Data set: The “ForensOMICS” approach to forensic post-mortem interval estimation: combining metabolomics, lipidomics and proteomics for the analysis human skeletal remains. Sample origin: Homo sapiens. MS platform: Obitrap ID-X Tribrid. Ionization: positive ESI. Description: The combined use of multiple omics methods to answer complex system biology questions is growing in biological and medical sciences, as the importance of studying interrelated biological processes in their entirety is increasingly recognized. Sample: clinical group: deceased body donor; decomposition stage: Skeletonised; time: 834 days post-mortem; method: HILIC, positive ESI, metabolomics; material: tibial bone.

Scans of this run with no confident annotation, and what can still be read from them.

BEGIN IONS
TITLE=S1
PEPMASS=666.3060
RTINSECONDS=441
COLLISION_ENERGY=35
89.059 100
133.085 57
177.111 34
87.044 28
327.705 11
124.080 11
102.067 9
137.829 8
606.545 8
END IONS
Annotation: Unknown.

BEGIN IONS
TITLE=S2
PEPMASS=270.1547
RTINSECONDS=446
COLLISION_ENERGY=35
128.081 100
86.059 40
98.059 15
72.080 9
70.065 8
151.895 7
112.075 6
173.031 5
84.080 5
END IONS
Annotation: No annotation.

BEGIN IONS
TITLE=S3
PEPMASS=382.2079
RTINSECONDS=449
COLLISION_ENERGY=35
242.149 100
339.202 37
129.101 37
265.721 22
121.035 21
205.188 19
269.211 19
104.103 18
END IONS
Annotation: Mass differences fit HNCO to 339.202.

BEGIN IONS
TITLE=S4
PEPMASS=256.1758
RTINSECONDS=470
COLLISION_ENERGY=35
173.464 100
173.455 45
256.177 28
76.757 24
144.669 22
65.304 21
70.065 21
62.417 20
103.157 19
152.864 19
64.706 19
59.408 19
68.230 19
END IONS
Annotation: Ion formula C11H22N5O2+; adduct and structure open. This scan alone may not settle the call. Some main peaks are unassigned, so the spectrum may be mixed.

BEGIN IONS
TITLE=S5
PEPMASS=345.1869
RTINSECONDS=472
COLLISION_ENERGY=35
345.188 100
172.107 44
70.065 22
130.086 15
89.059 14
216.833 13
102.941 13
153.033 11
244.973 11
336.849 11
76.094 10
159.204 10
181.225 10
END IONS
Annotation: Unassigned.

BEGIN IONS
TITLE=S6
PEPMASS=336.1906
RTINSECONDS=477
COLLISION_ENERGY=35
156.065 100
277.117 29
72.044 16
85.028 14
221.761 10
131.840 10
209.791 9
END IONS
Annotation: Mass differences fit C3H9N to 277.117. Candidate ion formulas, none certain: C17H26N3O4+, score 0.89. The first would be C17H25N3O4 as [M+H]+. Under C17H26N3O4+: fragments: 277.117 C14H17N2O4+, 156.065 C7H10NO3+, 85.028 C4H5O2+, 72.044 C3H6NO+.

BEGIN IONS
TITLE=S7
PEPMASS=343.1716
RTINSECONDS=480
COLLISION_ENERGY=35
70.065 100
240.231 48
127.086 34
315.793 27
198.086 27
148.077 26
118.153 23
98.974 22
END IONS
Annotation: No annotation.

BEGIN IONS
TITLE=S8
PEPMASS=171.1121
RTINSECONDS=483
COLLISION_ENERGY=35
72.044 100 C3H6NO+ loss of C5H9NO
55.054 51 C4H7+
89.070 46 C3H9N2O+ loss of C5H6O
72.080 39 C4H10N+ loss of C4H5NO2
86.096 34 C5H12N+ loss of C3H3NO2
83.085 16 C6H11+ loss of C2H4N2O2
143.118 10 C7H15N2O+ loss of CO
100.111 9 C6H14N+ loss of C2HNO2
171.112 8 precursor
97.060 7
97.853 7
END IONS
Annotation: C8H15N2O2+; most likely C8H14N2O2 as [M+H]+. No structure assigned. The spectrum may be mixed.
Candidates for C8H14N2O2 [M+H]+, with the chance of each: 2-methyl-5-propan-2-yl-2,5-dihydropyrazine-3,6-diol, CC1N=C(O)C(C(C)C)N=C1O: 0.44 | 3-ethyl-3,6-dimethylpiperazine-2,5-dione, CCC1(C)NC(=O)C(C)NC1=O: 0.04 | something else: 0.52

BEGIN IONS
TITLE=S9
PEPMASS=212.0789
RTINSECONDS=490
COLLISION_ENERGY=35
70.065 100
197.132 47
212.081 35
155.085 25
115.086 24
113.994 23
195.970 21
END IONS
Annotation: No confident match or formula.

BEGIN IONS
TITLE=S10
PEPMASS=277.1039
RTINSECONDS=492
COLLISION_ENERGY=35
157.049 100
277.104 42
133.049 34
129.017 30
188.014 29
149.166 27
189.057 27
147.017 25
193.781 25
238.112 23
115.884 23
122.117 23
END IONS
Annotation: No annotation.

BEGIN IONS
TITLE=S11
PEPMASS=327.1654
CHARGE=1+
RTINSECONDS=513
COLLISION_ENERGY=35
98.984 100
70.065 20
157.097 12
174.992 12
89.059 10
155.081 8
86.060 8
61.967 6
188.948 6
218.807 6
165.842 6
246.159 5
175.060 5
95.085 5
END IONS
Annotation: No annotation. The spectrum may be mixed.

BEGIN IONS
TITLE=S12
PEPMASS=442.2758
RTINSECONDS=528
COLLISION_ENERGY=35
442.277 100 precursor
117.090 55 C6H13O2+
175.132 38 C9H19O3+
425.310 28
216.040 19 C10H6N3O3+
216.212 17
345.020 17
293.310 15
END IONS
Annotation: Tentative composition C19H36N7O5+. Another ion of the same compound would help confirm this. The spectrum may be mixed.

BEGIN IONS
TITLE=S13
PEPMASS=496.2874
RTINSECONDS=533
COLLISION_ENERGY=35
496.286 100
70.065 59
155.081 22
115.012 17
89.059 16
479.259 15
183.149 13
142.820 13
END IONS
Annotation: Mass differences fit NH3 to 479.259.

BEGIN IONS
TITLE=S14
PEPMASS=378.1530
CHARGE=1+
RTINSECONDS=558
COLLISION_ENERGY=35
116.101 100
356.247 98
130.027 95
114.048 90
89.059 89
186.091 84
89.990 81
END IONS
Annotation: Ion formula C15H25KN5O4+; adduct and structure open. Another ion of the same compound would help confirm this. Some main peaks are unassigned, so the spectrum may be mixed.

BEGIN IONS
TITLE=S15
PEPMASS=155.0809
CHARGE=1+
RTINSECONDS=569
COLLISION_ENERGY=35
70.065 100 C4H8N+ loss of C3H3NO2
147.357 23
147.367 16
147.376 15
147.348 14
72.709 11
91.293 10
145.176 10
147.338 10
81.953 10
90.806 9
57.101 9
61.795 9
END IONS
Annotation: Ion formula C7H11N2O2+; adduct and structure open. May be an in-source fragment.

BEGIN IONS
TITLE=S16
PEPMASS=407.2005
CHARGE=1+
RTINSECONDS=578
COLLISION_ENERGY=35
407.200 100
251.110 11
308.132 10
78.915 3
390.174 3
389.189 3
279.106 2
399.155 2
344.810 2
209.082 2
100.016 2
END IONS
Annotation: Mass differences fit NH3 to 390.174, H2O to 389.189.

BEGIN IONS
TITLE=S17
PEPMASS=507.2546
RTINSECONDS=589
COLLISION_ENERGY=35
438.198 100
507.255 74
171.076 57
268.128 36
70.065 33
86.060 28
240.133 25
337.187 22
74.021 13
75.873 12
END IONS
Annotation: Not annotated.

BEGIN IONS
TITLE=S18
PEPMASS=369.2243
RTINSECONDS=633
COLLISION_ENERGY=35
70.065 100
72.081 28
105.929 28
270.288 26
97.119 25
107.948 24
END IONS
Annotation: Unknown.

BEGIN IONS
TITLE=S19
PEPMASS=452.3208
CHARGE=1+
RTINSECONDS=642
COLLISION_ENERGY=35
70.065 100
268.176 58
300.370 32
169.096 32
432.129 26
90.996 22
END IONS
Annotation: Unassigned.

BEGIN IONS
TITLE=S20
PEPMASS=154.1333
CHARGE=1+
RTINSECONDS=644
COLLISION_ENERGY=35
95.060 100 C5H7N2+ loss of C3H9N
154.133 41 precursor
60.080 16 C3H10N+ loss of C5H6N2
108.044 14
68.049 12 C4H6N+ loss of C4H10N2
71.952 11
67.978 8
80.922 8
51.995 7
79.001 7
END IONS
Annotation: Ion formula C8H16N3+; adduct and structure open. This scan alone may not settle the call.

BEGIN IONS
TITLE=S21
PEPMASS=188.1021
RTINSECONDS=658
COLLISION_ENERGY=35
86.059 100 C4H8NO+
107.135 19
72.080 18 C4H10N+
148.045 18
128.030 17
53.019 17
89.961 16
END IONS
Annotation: Tentative composition C7H14N3O3+.
Candidates for C7H13N3O3 [M+H]+, with the chance of each: 5-(3-methylguanidino)-2-oxopentanoate, CNC(=N)NCCCC(=O)C(=O)O: 0.20 | something else: 0.80

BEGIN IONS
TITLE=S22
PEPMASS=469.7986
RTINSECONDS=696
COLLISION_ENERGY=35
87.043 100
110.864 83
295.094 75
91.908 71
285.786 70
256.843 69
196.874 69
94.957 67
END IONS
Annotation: Tentatively Tribromsalan, O=C(Nc1ccc(Br)cc1)c1cc(Br)cc(Br)c1O (C13H8Br3NO2, [M+Na]+). Some main peaks are unassigned, so the spectrum may be mixed. The spectrum may be mixed.

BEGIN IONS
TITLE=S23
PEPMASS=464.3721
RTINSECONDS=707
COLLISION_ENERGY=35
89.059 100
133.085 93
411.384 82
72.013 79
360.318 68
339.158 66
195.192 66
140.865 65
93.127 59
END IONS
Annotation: Ion formula C28H50NO4+; adduct and structure open. Some main peaks are unassigned, so the spectrum may be mixed. The spectrum may be mixed.

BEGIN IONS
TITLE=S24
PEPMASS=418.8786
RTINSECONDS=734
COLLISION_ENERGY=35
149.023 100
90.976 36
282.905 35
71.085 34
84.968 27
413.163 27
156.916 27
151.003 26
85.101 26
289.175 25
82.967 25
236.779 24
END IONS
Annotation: Unknown. The spectrum may be mixed.

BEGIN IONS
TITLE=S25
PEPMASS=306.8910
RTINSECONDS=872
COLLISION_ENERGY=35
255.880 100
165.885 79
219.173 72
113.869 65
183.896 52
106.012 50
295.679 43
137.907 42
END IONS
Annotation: Reads as inorganic or metal-containing ion.
